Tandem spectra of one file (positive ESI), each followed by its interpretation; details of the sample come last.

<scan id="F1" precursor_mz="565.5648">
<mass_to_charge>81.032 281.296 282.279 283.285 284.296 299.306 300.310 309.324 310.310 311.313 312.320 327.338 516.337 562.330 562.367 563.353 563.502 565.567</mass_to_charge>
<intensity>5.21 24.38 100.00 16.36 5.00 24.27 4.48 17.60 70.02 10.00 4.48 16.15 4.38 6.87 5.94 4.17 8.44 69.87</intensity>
<ann>"" "C18H37N2+" "C18H36NO+" "" "C18H38NO+" "C18H39N2O+" "" "C20H41N2+" "C20H40NO+" "" "" "C20H43N2O+" "" "" "" "" "" "C36H73N2O2+ (precursor)"</ann>
</scan>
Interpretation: [M+H]+ of C36H72N2O2; probably N-[2-(hexadecanoylamino)ethyl]octadecanamide, CCCCCCCCCCCCCCCCCC(=O)NCCNC(=O)CCCCCCCCCCCCCCC or a near isomer. (p = 0.71). tR 8.9 min.
Possible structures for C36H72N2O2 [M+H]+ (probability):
  N-[2-(hexadecanoylamino)ethyl]octadecanamide, CCCCCCCCCCCCCCCCCC(=O)NCCNC(=O)CCCCCCCCCCCCCCC 71%
  other 29%

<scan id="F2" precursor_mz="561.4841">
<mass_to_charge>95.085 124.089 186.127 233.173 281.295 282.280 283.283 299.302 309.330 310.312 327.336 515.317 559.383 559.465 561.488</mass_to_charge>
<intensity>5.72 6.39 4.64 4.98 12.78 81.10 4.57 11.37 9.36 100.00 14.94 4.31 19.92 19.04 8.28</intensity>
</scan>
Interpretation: Best ion formula, uncertain: C36H65O4+. This scan alone may not settle the call. Much of the strong signal is not assigned to this ion. tR 9.0 min.

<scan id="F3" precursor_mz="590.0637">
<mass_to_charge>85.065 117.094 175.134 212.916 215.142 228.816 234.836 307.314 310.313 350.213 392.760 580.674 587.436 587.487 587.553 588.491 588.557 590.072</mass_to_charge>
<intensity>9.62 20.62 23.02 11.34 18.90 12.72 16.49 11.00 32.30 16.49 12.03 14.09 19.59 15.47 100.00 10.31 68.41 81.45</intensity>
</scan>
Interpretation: Reads as inorganic or metal-containing ion. This scan alone may not settle the call. (p = 0.78). tR 9.2 min.

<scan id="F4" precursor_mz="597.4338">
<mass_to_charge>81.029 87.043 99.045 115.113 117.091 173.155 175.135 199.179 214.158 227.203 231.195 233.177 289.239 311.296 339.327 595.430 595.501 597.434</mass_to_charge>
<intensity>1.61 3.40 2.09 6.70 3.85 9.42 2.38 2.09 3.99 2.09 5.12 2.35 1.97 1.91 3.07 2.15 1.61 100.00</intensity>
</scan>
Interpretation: Best ion formula, uncertain: C32H62NaO8+. Another ion of the same compound would help confirm this. tR 8.7 min.

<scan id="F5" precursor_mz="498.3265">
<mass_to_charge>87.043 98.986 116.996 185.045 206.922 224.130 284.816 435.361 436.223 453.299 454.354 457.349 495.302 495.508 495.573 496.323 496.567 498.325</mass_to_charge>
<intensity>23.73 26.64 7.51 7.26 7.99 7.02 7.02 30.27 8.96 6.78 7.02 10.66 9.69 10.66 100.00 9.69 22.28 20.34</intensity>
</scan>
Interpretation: Small ions: 87.043 C4H7O2+. Formula: undetermined. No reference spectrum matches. tR 9.5 min.

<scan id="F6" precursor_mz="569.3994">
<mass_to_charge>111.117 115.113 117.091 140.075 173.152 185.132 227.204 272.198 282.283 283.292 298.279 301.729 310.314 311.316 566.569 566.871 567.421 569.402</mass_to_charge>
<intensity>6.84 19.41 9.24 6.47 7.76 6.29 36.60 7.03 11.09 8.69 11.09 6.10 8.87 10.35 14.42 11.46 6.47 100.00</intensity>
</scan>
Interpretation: Best ion formula, uncertain: C30H58NaO8+. This scan alone may not settle the call. tR 8.6 min.

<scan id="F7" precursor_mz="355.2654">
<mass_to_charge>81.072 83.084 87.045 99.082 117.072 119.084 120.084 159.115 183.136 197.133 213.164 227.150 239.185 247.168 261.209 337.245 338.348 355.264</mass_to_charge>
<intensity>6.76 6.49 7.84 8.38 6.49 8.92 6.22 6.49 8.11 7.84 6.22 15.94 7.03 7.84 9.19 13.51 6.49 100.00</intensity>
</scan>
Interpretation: Ion formula C24H35O2+; adduct and structure open. This scan alone may not settle the call. tR 9.4 min.

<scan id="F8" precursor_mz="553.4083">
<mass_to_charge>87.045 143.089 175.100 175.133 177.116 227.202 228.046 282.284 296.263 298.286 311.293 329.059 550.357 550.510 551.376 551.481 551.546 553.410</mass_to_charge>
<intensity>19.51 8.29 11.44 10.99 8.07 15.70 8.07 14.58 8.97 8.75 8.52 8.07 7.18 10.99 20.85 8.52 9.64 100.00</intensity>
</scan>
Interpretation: Best ion formula, uncertain: C30H58NaO7+. Another ion of the same compound would help confirm this. tR 8.8 min.

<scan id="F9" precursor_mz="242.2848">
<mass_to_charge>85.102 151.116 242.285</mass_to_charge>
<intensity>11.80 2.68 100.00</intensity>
<ann>"C6H13+" "" "C16H36N+ (precursor)"</ann>
</scan>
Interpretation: Ion formula C16H36N+; adduct and structure open. This scan alone may not settle the call. (p = 0.96). tR 9.0 min.

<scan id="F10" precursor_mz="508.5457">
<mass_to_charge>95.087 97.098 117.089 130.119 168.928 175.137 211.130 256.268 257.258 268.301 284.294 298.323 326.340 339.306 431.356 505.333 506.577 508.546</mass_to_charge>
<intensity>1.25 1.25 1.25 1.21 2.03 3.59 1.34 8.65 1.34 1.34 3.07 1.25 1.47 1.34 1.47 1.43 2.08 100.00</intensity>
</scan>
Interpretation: Best ion formula, uncertain: C34H70NO+. This scan alone may not settle the call. tR 8.6 min.

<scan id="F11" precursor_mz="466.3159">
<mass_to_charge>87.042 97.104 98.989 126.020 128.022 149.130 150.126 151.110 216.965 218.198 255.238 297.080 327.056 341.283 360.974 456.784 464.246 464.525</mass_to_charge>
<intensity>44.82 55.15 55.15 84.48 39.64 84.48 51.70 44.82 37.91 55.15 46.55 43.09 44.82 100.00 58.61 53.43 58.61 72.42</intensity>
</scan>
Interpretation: Best ion formula, uncertain: C26H44NO6+. tR 8.8 min.

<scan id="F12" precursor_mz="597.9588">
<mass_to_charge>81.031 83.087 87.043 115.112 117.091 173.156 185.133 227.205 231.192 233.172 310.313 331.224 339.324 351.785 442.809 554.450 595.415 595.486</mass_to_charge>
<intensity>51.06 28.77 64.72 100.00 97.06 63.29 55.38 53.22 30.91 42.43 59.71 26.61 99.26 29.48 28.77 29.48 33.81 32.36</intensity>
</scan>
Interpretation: Small ions: 117.091 C6H13O2+, 115.112 C7H15O+, 87.043 C4H7O2+. Formula: undetermined. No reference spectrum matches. tR 8.7 min.

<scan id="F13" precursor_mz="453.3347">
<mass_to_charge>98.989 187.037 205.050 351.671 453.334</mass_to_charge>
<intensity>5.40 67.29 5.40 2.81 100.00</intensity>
<ann>"" "C11H7O3+" "" "" "C30H45O3+ (precursor)"</ann>
</scan>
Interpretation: Best ion formula, uncertain: C30H45O3+. This scan alone may not settle the call. (p = 0.84). tR 9.2 min.

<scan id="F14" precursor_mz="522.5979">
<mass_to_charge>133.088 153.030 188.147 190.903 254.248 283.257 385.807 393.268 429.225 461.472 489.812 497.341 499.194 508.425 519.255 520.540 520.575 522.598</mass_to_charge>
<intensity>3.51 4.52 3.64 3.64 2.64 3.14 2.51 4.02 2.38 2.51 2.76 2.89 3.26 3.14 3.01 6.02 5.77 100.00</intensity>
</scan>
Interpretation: Best ion formula, uncertain: C36H76N+. tR 8.8 min.

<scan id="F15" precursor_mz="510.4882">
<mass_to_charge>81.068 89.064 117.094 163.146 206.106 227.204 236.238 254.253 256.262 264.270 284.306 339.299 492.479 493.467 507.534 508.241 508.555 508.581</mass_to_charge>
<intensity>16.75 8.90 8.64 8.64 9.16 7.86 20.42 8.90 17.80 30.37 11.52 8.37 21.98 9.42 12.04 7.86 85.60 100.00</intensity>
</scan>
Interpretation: Best ion formula, uncertain: C32H64NO3+. Much of the strong signal is not assigned to this ion. tR 9.3 min.

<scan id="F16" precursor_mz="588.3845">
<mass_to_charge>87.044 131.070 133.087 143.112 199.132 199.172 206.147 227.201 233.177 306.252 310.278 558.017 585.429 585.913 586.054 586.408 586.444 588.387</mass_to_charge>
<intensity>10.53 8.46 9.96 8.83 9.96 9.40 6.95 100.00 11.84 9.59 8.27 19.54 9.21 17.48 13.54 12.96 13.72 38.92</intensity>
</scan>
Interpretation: Small ions: 131.070 C6H11O3+, 87.044 C4H7O2+. Formula: undetermined. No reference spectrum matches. tR 8.6 min.

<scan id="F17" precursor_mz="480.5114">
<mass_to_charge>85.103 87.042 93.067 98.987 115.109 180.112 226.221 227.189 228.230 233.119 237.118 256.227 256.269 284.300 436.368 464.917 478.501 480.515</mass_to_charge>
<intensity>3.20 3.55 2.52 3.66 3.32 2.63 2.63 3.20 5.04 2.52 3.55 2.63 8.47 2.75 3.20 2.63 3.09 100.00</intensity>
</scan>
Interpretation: Best ion formula, uncertain: C32H66NO+. This scan alone may not settle the call. tR 9.4 min.

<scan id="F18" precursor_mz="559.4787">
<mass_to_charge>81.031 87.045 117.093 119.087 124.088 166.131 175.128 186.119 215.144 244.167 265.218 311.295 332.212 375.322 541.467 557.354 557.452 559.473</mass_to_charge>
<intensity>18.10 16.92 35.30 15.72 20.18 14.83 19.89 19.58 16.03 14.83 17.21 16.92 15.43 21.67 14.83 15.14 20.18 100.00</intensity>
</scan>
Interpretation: Neutral losses: H2O to 541.467. Small ions: 87.045 C4H7O2+. Formula: undetermined. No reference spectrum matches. tR 9.0 min.

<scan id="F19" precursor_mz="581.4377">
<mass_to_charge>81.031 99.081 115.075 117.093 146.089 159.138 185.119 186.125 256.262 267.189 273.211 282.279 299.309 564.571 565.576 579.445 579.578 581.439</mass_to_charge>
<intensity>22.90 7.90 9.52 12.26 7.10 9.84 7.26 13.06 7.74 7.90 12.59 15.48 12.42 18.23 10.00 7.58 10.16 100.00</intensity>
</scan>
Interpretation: Best ion formula, uncertain: C32H62NaO7+. This scan alone may not settle the call. tR 9.2 min.

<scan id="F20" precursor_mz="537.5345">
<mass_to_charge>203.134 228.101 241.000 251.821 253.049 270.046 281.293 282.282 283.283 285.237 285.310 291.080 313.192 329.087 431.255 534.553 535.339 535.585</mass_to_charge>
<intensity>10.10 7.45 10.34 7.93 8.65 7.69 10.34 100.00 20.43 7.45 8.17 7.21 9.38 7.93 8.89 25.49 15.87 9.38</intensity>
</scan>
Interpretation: Best ion formula, uncertain: C34H69N2O2+. tR 9.1 min.

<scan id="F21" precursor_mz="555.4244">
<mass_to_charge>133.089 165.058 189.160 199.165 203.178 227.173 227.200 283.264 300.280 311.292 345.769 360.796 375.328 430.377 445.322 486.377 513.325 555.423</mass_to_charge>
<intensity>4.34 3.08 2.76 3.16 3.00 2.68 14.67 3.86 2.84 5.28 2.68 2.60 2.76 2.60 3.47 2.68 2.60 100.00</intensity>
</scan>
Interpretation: Ion formula C30H60NaO7+; adduct and structure open. This scan alone may not settle the call. tR 8.7 min.

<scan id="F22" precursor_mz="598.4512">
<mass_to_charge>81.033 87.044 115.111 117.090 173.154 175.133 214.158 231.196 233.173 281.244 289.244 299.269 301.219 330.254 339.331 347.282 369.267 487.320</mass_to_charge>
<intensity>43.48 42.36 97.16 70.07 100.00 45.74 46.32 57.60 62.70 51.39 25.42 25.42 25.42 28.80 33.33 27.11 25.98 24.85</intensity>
<ann>"C5H5O+" "C4H7O2+" "C7H15O+" "C6H13O2+" "C10H21O2+" "C9H19O3+" "C15H20N+" "C13H27O3+" "C12H25O4+" "" "" "" "" "" "" "" "" ""</ann>
</scan>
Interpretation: Best ion formula, uncertain: C30H64NO10+. This scan alone may not settle the call. (p = 0.74). tR 8.7 min.

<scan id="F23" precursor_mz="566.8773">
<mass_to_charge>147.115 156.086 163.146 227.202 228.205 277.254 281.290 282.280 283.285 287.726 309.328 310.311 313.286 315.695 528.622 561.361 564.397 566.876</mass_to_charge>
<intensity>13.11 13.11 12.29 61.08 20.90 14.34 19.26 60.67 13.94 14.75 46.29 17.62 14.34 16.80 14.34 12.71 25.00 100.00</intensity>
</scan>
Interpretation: Formula: undetermined. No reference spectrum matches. tR 8.7 min.

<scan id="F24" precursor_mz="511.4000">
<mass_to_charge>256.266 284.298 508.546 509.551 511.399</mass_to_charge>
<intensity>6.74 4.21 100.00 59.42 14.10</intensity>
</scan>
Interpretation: Best ion formula, uncertain: C28H56NaO6+. This scan alone may not settle the call. Much of the strong signal is not assigned to this ion. tR 8.7 min.

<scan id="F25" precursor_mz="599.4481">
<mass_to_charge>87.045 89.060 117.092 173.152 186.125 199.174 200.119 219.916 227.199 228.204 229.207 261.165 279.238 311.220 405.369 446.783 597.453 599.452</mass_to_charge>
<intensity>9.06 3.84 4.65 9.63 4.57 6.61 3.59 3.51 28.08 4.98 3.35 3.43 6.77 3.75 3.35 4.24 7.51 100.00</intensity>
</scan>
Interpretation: Best ion formula, uncertain: C32H64NaO8+. This scan alone may not settle the call. tR 8.6 min.

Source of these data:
Source: Homo sapiens
MS platform: maXis
Study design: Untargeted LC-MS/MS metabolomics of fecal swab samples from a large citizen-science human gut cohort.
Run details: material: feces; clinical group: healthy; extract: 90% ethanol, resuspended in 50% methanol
Title: AmericanGut3K dataset
